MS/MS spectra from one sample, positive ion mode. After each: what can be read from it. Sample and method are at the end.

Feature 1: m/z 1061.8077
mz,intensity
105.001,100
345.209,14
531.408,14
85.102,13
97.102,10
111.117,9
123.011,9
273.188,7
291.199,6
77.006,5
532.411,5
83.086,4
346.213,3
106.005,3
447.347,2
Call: Best ion formula, uncertain: C60H117O10S2+. Confidence 0.58. Retention time: 399 s.
Peak formulas, by exact mass: 77.006 = C2H5OS+; 83.086 = C6H11+; 85.102 = C6H13+; 97.102 = C7H13+; 105.001 = C3H5O2S+; 111.117 = C8H15+; 123.011 = C3H7O3S+; 273.188 = C15H29O2S+; 291.199 = C15H31O3S+; 345.209 = C18H33O4S+
Ranked candidates for C30H58O5S [2M+H]+: Didodecyl 3,3'-sulphinylbispropionate, CCCCCCCCCCCCOC(=O)CC[S+]([O-])CCC(=O)OCCCCCCCCCCCC: 0.30; none of these: 0.70

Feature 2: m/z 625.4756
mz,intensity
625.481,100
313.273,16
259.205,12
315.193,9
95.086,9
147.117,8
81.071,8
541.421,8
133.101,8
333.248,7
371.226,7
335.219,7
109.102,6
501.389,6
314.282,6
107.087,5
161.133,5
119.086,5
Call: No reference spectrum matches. Formula: undetermined. Small ions: 161.133 C12H17+, 147.117 C11H15+, 133.101 C10H13+, 119.086 C9H11+, 109.102 C8H13+, 95.086 C7H11+, 81.071 C6H9+. Retention time: 390 s.

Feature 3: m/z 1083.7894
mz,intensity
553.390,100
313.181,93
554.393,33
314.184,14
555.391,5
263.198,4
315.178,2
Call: Best ion formula, uncertain: C60H116NaO10S2+. This ion alone may not settle the call. Much of the strong signal is not assigned to this ion. Retention time: 399 s.

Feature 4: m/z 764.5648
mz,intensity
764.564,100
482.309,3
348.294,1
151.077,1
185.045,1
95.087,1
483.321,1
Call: Probably HexCer 36:2;O3, C42H79NO9, as [M+Na]+. Confidence 0.80. Retention time: 407 s.
Peak formulas, by exact mass: 185.045 = C8H9O5+; 482.309 = C24H45NNaO7+; 483.321 = C26H45NO7+•; 764.564 = C42H79NNaO9+ precursor

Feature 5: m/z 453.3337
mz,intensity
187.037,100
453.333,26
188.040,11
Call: Best ion formula, uncertain: C28H46NaO3+. Confidence 0.58. Retention time: 402 s.
Peak formulas, by exact mass: 187.037 = C9H8NaO3+; 453.333 = C28H46NaO3+ precursor
Ranked candidates for C28H46O3 [M+Na]+: Cc1c(O)cc2c(c1C=O)OC(C)(CCCC(C)CCCC(C)CCCC(C)C)CC2: 0.11; Cc1cc(O)c(C=O)c2c1OC(C)(CCCC(C)CCCC(C)CCCC(C)C)CC2: 0.10; CC(=O)c1c(O)ccc2c1OC(C)(CCCC(C)CCCC(C)CCCC(C)C)CC2: 0.06; CC(=O)c1cc2c(cc1O)OC(C)(CCCC(C)CCCC(C)CCCC(C)C)CC2: 0.04; none of these: 0.69

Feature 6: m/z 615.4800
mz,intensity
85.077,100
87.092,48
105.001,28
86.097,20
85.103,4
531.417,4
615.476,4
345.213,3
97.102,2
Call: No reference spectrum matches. Formula: undetermined. Small ions: 87.092 C4H11N2+, 86.097 C5H12N+, 85.077 C4H9N2+. Retention time: 398 s.

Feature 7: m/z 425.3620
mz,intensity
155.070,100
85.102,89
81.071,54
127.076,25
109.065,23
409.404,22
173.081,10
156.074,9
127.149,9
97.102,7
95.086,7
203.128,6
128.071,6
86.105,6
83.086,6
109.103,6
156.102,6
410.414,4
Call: [M+H]+ of C26H48O4, probably DINCH, CC(C)CCCCCCOC(=O)C1CCCCC1C(=O)OCCCCCCC(C)C. Confidence 0.79. Retention time: 393 s.
Peak formulas, by exact mass: 81.071 = C6H9+; 83.086 = C6H11+; 85.102 = C6H13+; 95.086 = C7H11+; 97.102 = C7H13+; 109.065 = C7H9O+; 127.076 = C7H11O2+; 127.149 = C9H19+; 155.070 = C8H11O3+; 173.081 = C8H13O4+; 203.128 = C10H19O4+
Ranked candidates for C26H48O4 [M+H]+: DINCH, CC(C)CCCCCCOC(=O)C1CCCCC1C(=O)OCCCCCCC(C)C: 0.79; dinonyl cyclohexane-1,2-dicarboxylate, CCCCCCCCCOC(=O)C1CCCCC1C(=O)OCCCCCCCCC: 0.04; none of these: 0.17

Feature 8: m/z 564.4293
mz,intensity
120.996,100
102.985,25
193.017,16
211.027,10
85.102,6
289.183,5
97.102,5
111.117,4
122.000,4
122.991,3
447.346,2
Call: Likely formula C30H58O6S ([M+NH4]+, ion C30H62NO6S+). Confidence 0.82. Retention time: 395 s.
Peak formulas, by exact mass: 85.102 = C6H13+; 97.102 = C7H13+; 102.985 = C3H3O2S+; 111.117 = C8H15+; 120.996 = C3H5O3S+; 193.017 = C6H9O5S+; 211.027 = C6H11O6S+; 289.183 = C15H29O3S+
Ranked candidates for C30H58O6S [M+NH4]+: Propanoic acid, 3,3'-sulfonylbis-, didodecyl ester, CCCCCCCCCCCCOC(=O)CCS(=O)(=O)CCC(=O)OCCCCCCCCCCCC: 0.46; none of these: 0.54

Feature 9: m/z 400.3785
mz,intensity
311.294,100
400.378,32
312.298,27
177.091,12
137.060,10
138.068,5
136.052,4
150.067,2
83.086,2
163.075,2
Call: Tentatively 2-hydroxyethyl-dimethyl-(2-octadecanoyloxyethyl)azanium, CCCCCCCCCCCCCCCCCC(=O)OCC[N+](C)(C)CCO or a related isomer (C24H50NO3, [M]+). Confidence 0.57. Retention time: 401 s.
Peak formulas, by exact mass: 311.294 = C20H39O2+ (loss of C4H11NO); 400.378 = C24H50NO3+ precursor
Ranked candidates for C24H50NO3 [M]+: 2-hydroxyethyl-dimethyl-(2-octadecanoyloxyethyl)azanium, CCCCCCCCCCCCCCCCCC(=O)OCC[N+](C)(C)CCO: 0.57; none of these: 0.43

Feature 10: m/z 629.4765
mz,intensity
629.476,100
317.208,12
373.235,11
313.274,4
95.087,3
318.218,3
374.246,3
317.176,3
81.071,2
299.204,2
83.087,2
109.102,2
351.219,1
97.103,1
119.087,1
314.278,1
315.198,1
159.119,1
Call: Best ion formula, uncertain: C37H66NaO6+. Retention time: 391 s.
Peak formulas, by exact mass: 313.274 = C19H37O3+; 315.198 = C20H27O3+; 317.176 = C19H25O4+; 317.208 = C18H30NaO3+; 373.235 = C21H34NaO4+; 629.476 = C37H66NaO6+ precursor

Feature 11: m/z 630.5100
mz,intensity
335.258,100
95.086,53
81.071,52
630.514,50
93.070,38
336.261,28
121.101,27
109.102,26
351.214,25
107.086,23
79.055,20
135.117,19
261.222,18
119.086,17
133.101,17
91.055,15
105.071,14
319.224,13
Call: Best ion formula, uncertain: C39H68NO5+. Retention time: 406 s.
Peak formulas, by exact mass: 79.055 = C6H7+; 81.071 = C6H9+; 91.055 = C7H7+; 93.070 = C7H9+; 95.086 = C7H11+; 107.086 = C8H11+; 109.102 = C8H13+; 119.086 = C9H11+; 121.101 = C9H13+; 133.101 = C10H13+; 135.117 = C10H15+; 261.222 = C18H29O+; 335.258 = C21H35O3+; 630.514 = C39H68NO5+ precursor

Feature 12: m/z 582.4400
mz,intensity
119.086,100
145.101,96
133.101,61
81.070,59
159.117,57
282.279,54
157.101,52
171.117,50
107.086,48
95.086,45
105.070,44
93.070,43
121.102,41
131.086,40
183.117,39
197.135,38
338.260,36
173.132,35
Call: Best ion formula, uncertain: C30H64NO7S+. This ion alone may not settle the call. Confidence 0.88. Retention time: 391 s.
Peak formulas, by exact mass: 81.070 = C6H9+; 93.070 = C7H9+; 95.086 = C7H11+; 105.070 = C8H9+; 107.086 = C8H11+; 119.086 = C9H11+; 121.102 = C9H13+; 131.086 = C10H11+; 133.101 = C10H13+; 145.101 = C11H13+; 157.101 = C12H13+; 159.117 = C12H15+; 171.117 = C13H15+; 173.132 = C13H17+; 183.117 = C14H15+; 197.135 = C12H21S+; 282.279 = C18H36NO+

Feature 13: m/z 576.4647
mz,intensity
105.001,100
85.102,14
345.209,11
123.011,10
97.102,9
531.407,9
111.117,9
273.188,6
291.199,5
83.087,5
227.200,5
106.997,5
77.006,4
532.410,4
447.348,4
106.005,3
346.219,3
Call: Likely formula C32H62O5S ([M+NH4]+, ion C32H66NO5S+). Class: Carboxylic acids and derivatives. Confidence 0.81. Retention time: 398 s.
Peak formulas, by exact mass: 77.006 = C2H5OS+; 85.102 = C6H13+; 97.102 = C7H13+; 105.001 = C3H5O2S+; 111.117 = C8H15+; 123.011 = C3H7O3S+; 227.200 = C14H27O2+; 273.188 = C15H29O2S+; 291.199 = C15H31O3S+; 531.407 = C30H59O5S+ (loss of C2H7N)
Ranked candidates for C32H62O5S [M+NH4]+: CCCCCCCCCCCCCCOC(=O)CCS(=O)CCC(=O)OCCCCCCCCCCCC (in silico): 0.19; none of these: 0.81

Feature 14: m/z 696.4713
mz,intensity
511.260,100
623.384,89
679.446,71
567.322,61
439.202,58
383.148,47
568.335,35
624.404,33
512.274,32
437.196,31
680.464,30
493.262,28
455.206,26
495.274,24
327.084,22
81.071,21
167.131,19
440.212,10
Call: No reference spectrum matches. Formula: undetermined. Precursor loses NH3 to 679.446. Retention time: 397 s.

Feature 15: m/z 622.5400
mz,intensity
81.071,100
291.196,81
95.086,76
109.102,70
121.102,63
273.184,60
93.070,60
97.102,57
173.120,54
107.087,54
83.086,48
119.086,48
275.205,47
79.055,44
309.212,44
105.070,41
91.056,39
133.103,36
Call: Best ion formula, uncertain: C38H72NO5+. Confidence 0.84. Retention time: 405 s.
Peak formulas, by exact mass: 79.055 = C6H7+; 81.071 = C6H9+; 83.086 = C6H11+; 93.070 = C7H9+; 95.086 = C7H11+; 97.102 = C7H13+; 105.070 = C8H9+; 109.102 = C8H13+; 119.086 = C9H11+; 121.102 = C9H13+; 173.120 = C12H15N+•; 273.184 = C18H25O2+; 291.196 = C18H27O3+

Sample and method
Source: Zea mays
Mass spectrometer: Q-Exactive
Method: Q-Exactive LC-MS/MS
Health: infected
Data set: 3D-Maize I
MassIVE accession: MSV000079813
